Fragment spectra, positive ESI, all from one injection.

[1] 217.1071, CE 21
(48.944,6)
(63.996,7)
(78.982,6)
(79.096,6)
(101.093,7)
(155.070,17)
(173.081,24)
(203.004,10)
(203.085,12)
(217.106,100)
No confident match or formula. Observed at 3.7 min.

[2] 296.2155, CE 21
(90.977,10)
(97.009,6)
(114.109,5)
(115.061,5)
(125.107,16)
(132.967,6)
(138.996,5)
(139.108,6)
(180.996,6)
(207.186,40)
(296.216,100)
Tentative formulas, best first: C16H30N3S+ 0.13. Observed at 3.7 min.

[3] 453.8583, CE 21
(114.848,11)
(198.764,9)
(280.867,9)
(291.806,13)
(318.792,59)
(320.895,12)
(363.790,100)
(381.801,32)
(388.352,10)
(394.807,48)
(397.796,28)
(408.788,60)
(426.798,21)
Likely inorganic or metal-containing ion. The spectrum may be mixed. Observed at 3.7 min.

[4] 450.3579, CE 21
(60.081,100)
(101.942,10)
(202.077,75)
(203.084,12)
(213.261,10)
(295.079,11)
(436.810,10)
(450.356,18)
Tentative composition C27H48NO4+. A better scan would help confirm this. Observed at 3.7 min.

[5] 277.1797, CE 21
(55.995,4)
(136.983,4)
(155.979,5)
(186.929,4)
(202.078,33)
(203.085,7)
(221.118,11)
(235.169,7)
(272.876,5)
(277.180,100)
Tentative composition C17H25O3+. A better scan would help confirm this. Observed at 3.7 min.

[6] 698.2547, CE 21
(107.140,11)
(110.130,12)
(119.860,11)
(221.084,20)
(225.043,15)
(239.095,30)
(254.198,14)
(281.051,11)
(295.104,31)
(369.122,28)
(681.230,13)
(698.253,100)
Likely siloxane background ion. A better scan would help confirm this. Observed at 3.7 min.

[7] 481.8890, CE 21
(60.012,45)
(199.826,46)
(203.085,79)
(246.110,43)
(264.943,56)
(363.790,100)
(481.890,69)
Likely inorganic or metal-containing ion. A better scan would help confirm this. Observed at 3.7 min.

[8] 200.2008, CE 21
(57.970,2)
(74.097,4) [C4H12N+]
(140.144,24) [C9H18N+]
(200.201,100) [precursor]
C12H26NO+; most likely C12H25NO as [M+H]+. No structure assigned. Observed at 3.7 min.

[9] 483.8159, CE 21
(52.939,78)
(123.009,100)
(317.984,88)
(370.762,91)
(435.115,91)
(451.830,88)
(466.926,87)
Likely inorganic or metal-containing ion. Observed at 3.7 min.

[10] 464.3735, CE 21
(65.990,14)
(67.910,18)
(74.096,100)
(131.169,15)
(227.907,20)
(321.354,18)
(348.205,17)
Tentative composition C28H50NO4+. Observed at 3.8 min.

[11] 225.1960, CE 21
(100.112,7) [C6H14N+]
(102.128,11) [C6H16N+]
(108.095,2)
(111.989,2)
(225.196,100) [precursor]
C13H25N2O+; most likely C13H24N2O as [M+H]+. No structure assigned. Observed at 3.8 min.
Candidates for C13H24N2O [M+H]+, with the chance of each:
- Dicyclohexylurea, O=C(NC1CCCCC1)NC1CCCCC1 0.41
- something else 0.59

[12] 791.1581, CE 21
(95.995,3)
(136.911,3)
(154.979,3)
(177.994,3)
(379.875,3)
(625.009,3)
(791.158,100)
Tentative composition C40H32NaO16+. Another ion of the same compound would help confirm this. Observed at 3.8 min.

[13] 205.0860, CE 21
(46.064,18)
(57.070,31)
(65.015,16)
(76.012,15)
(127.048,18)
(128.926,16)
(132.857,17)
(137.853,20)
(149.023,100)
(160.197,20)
Tentative composition C12H13O3+. Observed at 3.8 min.

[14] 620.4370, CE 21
(76.996,14)
(89.060,19) [C4H9O2+]
(133.086,16) [C6H13O3+]
(143.139,14)
(177.112,26) [C8H17O4+]
(186.071,14)
(203.085,66) [C16H11+]
(259.063,13)
(277.215,14)
(354.329,15)
(415.879,15)
(620.437,100) [precursor]
Tentative composition C32H62NO10+. A better scan would help confirm this. Observed at 3.8 min.
Candidates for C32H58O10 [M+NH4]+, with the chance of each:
- CCCCCCCCc1ccc(OCCOCCOCCOCCOCCOCCOCCOCCOCCO)cc1 0.26
- something else 0.74

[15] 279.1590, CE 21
(57.070,16) [C4H9+]
(80.948,10)
(149.023,100) [C8H5O3+]
(167.034,24) [C8H7O4+]
(223.076,11)
Tentatively MEHP, CCCCC(CC)COC(=O)c1ccccc1C(=O)O (C16H22O4, [M+H]+). Likely class: Benzene and substituted derivatives. Observed at 3.8 min.
Candidates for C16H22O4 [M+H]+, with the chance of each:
- MEHP, CCCCC(CC)COC(=O)c1ccccc1C(=O)O 0.66
- Octyl hydrogen phthalate, CCCCCCCCOC(=O)c1ccccc1C(=O)O 0.04
- something else 0.30

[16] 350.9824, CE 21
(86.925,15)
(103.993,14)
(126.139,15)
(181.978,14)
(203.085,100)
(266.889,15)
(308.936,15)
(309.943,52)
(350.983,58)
Likely inorganic or metal-containing ion. A better scan would help confirm this. Observed at 3.8 min.

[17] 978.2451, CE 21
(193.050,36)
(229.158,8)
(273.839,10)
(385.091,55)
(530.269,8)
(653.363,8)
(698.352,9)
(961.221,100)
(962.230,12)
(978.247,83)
Composition C50H44NO20+; not identified further. Observed at 3.8 min.

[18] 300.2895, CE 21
(104.935,9)
(193.221,9)
(194.009,23)
(282.279,100) [C18H36NO+]
(300.289,39) [precursor]
C18H38NO2+; most likely C18H37NO2 as [M+H]+. No structure assigned. Observed at 3.8 min.

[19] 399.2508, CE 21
(65.025,22)
(185.941,24)
(199.073,41) [C6H16O5P+]
(299.162,45) [C12H28O6P+]
(399.250,100) [precursor]
Tentatively Tri(butoxyethyl)phosphate, CCCCOCCOP(=O)(OCCOCCCC)OCCOCCCC or a related isomer (C18H39O7P, [M+H]+). Likely class: Organic phosphoric acids and derivatives. Observed at 3.8 min.
Candidates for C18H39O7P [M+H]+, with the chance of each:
- Tri(butoxyethyl)phosphate, CCCCOCCOP(=O)(OCCOCCCC)OCCOCCCC 0.55
- something else 0.45

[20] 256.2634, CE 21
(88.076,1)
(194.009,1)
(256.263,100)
Composition C16H34NO+; not identified further. A better scan would help confirm this. Observed at 3.8 min.

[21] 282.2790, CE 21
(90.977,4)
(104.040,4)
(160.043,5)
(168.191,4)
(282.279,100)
Tentative composition C18H36NO+. Observed at 3.8 min.

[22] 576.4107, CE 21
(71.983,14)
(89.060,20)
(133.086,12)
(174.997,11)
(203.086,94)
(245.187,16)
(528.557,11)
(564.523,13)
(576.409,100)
Tentative formulas, best first: C30H58NO9+ 0.62. Assuming C30H58NO9+: fragment formulas: 203.086 C16H11+, 133.086 C6H13O3+, 89.060 C4H9O2+. Observed at 3.8 min.

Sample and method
Source: Homo sapiens; human cytomegalovirus
Mass spectrometer: Thermo Orbitrap Exploris 240
Treatment: HCMV infection with vehicle (water)
Strain: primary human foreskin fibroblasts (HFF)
Method: positive mode, reversed phase C18
Time: 72 hours post infection
Material: cultured primary fibroblast cells
This injection: dna synthesis inhibtor: H20 Time
Data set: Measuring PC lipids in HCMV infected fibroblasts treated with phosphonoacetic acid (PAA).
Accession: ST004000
